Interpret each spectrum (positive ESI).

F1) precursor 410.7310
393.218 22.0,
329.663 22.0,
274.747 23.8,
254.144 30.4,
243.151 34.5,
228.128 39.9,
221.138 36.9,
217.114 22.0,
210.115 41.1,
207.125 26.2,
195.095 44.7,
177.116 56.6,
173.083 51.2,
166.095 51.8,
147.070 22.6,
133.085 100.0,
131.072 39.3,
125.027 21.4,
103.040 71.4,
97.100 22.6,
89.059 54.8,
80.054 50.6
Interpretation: Low-mass fragments fit 97.100 C7H13+, 89.059 C4H9O2+. Commonly read as 89.059 (polyethylene glycol unit), though other structures fit. tR 204 s.

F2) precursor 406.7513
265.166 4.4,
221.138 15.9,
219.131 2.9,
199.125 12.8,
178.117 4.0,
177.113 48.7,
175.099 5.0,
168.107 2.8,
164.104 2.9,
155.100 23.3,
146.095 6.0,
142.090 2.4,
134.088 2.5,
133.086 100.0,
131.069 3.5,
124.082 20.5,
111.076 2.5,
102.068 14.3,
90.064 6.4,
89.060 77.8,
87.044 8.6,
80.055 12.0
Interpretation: Low-mass fragments fit 89.060 C4H9O2+, 87.044 C4H7O2+. Commonly read as 89.060 (polyethylene glycol unit), though other structures fit. tR 204 s.

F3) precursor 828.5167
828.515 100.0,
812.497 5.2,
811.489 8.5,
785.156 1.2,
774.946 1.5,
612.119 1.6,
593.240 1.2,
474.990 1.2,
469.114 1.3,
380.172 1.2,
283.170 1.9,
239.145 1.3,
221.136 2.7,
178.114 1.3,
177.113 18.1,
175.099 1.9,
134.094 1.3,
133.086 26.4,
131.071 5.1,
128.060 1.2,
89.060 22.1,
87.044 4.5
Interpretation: Tentatively OCCOCCOCCOCCOCCOCCOCCOCCOCCOCCOCCOCCOCCOCCOCCOCCOCCOCCO (C36H74O19, [M+NH4]+). tR 204 s.
Chance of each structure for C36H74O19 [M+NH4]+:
  OCCOCCOCCOCCOCCOCCOCCOCCOCCOCCOCCOCCOCCOCCOCCOCCOCCOCCO: 0.63
  other: 0.37
Peaks:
  87.044 = C4H7O2+
  89.060 = C4H9O2+
  283.170 = C19H23O2+
  380.172 = C19H26NO7+
  811.489 = C36H75O19+ (NH3 lost)
  828.515 = C36H78NO19+ precursor

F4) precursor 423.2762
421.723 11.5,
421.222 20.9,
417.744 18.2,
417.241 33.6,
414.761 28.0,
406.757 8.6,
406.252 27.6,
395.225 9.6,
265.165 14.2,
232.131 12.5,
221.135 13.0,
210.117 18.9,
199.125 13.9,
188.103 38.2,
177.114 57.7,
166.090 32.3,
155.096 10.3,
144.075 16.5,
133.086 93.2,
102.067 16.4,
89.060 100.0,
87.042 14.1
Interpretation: Low-mass fragments fit 144.075 C5H10N3O2+, 89.060 C4H9O2+. Commonly read as 89.060 (polyethylene glycol unit), though other structures fit. tR 205 s.

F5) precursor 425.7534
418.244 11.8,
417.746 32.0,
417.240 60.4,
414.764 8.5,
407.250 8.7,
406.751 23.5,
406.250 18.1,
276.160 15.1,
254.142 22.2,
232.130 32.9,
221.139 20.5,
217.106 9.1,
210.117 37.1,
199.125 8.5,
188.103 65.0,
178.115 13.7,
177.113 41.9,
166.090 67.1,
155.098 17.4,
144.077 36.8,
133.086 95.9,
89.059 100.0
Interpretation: Low-mass fragments fit 89.059 C4H9O2+. Commonly read as 89.059 (polyethylene glycol unit), though other structures fit. tR 205 s.

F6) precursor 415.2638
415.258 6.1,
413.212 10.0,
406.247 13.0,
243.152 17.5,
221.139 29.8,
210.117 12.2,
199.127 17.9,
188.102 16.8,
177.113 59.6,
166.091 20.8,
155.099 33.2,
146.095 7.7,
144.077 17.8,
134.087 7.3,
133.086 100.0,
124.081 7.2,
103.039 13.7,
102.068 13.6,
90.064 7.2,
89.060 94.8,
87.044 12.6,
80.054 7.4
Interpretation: Low-mass fragments fit 103.039 C4H7O3+, 89.060 C4H9O2+, 87.044 C4H7O2+. Commonly read as 89.060 (polyethylene glycol unit), though other structures fit. tR 205 s.

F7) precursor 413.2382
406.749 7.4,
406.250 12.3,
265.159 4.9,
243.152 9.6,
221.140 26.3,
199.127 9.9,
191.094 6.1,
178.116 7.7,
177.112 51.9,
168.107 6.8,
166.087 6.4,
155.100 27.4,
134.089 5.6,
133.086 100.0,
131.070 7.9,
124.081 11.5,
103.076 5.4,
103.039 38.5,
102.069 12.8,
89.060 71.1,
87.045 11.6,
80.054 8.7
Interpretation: Reads as magnesium adduct ion (MgC15H39N3O6S+). tR 206 s.

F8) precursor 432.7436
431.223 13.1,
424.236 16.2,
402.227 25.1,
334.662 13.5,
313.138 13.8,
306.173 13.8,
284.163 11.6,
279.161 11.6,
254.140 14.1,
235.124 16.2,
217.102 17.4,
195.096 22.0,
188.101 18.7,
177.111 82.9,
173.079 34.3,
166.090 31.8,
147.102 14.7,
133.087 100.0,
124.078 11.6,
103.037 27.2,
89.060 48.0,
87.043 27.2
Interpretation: Low-mass fragments fit 147.102 C7H15O3+, 89.060 C4H9O2+, 87.043 C4H7O2+. Commonly read as 89.060 (polyethylene glycol unit), though other structures fit. tR 206 s.

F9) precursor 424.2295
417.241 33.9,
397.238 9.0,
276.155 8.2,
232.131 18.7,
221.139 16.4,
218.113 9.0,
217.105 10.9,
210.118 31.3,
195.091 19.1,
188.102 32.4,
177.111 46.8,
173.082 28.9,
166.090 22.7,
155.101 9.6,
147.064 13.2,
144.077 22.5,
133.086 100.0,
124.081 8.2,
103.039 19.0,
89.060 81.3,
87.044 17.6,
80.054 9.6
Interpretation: Reads as magnesium adduct ion (MgC16H37N4O5Cl+). tR 206 s.

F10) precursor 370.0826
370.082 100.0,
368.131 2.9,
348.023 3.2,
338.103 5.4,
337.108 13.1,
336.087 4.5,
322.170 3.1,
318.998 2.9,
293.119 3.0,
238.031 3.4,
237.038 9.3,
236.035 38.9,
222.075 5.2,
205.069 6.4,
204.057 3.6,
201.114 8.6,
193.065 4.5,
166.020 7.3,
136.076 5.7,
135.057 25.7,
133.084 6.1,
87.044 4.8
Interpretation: C16H15F3N3O2S+; most likely C16H14F3N3O2S as [M+H]+. No structure assigned. tR 206 s.
Chance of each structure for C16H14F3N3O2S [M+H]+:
  Cc1c(OCC(F)(F)F)ccnc1CSc1nc2c(O)cccc2[nH]1: 0.43
  Cc1c(OCC(F)(F)F)ccnc1CSc1nc2ccc(O)cc2[nH]1: 0.19
  other: 0.38
Peaks:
  87.044 = C4H7O2+
  135.057 = C4H8FN2O2+
  201.114 = C13H15NO+•
  238.031 = C14H8NOS+
  370.082 = C16H15F3N3O2S+ precursor

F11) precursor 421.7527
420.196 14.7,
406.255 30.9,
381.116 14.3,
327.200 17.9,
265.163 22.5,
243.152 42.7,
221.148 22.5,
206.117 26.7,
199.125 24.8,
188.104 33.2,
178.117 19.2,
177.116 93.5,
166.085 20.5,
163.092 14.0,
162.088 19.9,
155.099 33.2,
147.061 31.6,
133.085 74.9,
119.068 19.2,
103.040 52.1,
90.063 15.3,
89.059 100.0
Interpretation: Low-mass fragments fit 103.040 C4H7O3+, 89.059 C4H9O2+. Commonly read as 89.059 (polyethylene glycol unit), though other structures fit. tR 206 s.

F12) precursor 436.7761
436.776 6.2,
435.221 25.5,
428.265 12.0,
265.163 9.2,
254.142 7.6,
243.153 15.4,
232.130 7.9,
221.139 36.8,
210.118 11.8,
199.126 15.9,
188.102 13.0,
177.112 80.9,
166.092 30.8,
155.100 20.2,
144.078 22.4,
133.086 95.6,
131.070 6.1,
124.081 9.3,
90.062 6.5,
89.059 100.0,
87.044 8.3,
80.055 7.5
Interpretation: Low-mass fragments fit 89.059 C4H9O2+, 87.044 C4H7O2+. Commonly read as 89.059 (polyethylene glycol unit), though other structures fit. tR 207 s.

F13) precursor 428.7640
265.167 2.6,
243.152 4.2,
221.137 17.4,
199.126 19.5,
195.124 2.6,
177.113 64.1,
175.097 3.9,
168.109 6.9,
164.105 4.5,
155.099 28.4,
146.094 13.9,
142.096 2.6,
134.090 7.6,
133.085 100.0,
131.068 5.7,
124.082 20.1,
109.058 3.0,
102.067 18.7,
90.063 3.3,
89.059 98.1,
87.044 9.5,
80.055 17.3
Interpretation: Low-mass fragments fit 89.059 C4H9O2+, 87.044 C4H7O2+. Commonly read as 89.059 (polyethylene glycol unit), though other structures fit. tR 207 s.

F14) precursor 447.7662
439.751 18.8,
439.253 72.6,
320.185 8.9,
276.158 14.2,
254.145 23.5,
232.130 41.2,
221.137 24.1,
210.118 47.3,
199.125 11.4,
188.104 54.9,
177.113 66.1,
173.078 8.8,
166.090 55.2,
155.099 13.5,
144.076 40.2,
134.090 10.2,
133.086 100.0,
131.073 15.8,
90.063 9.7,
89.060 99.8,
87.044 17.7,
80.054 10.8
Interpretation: Low-mass fragments fit 89.060 C4H9O2+, 87.044 C4H7O2+. Commonly read as 89.060 (polyethylene glycol unit), though other structures fit. tR 208 s.

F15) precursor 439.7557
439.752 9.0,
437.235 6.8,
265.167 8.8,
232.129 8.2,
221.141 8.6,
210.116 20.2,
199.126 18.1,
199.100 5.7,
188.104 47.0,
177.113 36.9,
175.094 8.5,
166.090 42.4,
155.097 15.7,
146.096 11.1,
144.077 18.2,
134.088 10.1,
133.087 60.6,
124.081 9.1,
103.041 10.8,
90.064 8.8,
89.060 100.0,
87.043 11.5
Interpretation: Low-mass fragments fit 146.096 C10H12N+, 89.060 C4H9O2+, 87.043 C4H7O2+. Commonly read as 89.060 (polyethylene glycol unit), though other structures fit. tR 208 s.

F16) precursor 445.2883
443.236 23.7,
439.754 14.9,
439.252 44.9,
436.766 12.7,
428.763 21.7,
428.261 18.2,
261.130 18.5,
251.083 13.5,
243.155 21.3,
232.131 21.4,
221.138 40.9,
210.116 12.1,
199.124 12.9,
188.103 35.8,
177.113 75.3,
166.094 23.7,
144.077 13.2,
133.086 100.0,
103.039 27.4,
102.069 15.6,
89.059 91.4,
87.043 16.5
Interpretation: Precursor loses NH3 to 428.261. Low-mass fragments fit 103.039 C4H7O3+, 89.059 C4H9O2+. Commonly read as 89.059 (polyethylene glycol unit), though other structures fit. tR 208 s.

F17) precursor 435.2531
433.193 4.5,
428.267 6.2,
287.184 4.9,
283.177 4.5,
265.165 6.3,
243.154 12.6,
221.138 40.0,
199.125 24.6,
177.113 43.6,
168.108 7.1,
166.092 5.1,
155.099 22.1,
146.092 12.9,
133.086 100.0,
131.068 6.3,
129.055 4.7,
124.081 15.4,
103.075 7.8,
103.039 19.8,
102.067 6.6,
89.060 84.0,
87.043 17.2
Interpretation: Low-mass fragments fit 103.039 C4H7O3+, 89.060 C4H9O2+, 87.043 C4H7O2+. Commonly read as 89.060 (polyethylene glycol unit), though other structures fit. tR 209 s.

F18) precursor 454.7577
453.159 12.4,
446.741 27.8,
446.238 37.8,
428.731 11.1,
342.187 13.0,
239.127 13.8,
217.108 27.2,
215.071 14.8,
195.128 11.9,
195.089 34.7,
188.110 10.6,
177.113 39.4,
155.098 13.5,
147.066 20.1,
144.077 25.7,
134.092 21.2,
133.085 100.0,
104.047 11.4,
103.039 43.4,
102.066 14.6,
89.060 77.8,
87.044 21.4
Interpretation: Low-mass fragments fit 103.039 C4H7O3+, 89.060 C4H9O2+, 87.044 C4H7O2+. Commonly read as 89.060 (polyethylene glycol unit), though other structures fit. tR 209 s.

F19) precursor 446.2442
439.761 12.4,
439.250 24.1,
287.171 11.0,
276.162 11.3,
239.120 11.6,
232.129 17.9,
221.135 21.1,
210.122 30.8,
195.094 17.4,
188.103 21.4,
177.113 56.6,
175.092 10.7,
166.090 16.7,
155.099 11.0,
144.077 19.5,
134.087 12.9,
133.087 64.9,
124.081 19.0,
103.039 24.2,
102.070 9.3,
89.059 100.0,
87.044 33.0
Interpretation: Reads as magnesium adduct ion (MgC14H38N4O10+). tR 209 s.

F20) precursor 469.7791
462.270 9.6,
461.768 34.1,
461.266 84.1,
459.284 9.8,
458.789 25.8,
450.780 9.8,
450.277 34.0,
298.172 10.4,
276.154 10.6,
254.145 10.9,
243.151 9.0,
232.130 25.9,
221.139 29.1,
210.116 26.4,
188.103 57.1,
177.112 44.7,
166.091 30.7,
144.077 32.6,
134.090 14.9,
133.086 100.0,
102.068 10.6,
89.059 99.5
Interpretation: Low-mass fragments fit 89.059 C4H9O2+. Commonly read as 89.059 (polyethylene glycol unit), though other structures fit. tR 210 s.

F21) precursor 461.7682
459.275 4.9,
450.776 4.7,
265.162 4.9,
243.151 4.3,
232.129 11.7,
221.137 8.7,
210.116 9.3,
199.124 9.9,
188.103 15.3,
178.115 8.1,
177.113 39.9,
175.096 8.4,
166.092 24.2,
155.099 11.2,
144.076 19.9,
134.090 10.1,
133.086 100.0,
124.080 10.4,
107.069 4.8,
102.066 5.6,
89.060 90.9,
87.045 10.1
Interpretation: Low-mass fragments fit 144.076 C5H10N3O2+, 102.066 C3H8N3O+, 89.060 C4H9O2+, 87.045 C4H7O2+. Commonly read as 89.060 (polyethylene glycol unit), though other structures fit. tR 210 s.

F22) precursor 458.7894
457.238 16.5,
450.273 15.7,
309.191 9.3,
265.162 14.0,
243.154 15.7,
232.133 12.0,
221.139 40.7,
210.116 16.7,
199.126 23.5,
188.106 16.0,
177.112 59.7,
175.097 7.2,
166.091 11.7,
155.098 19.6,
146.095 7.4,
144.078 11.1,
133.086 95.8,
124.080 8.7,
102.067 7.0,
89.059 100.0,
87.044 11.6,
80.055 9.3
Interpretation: Low-mass fragments fit 89.059 C4H9O2+, 87.044 C4H7O2+. Commonly read as 89.059 (polyethylene glycol unit), though other structures fit. tR 210 s.

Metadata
Sample origin: Homo sapiens
Mass spectrometer: maXis
Study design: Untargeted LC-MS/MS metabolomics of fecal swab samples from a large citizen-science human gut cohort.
Clinical group: healthy
Extract: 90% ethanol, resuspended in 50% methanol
Material: feces
Dataset: AmericanGut3K dataset
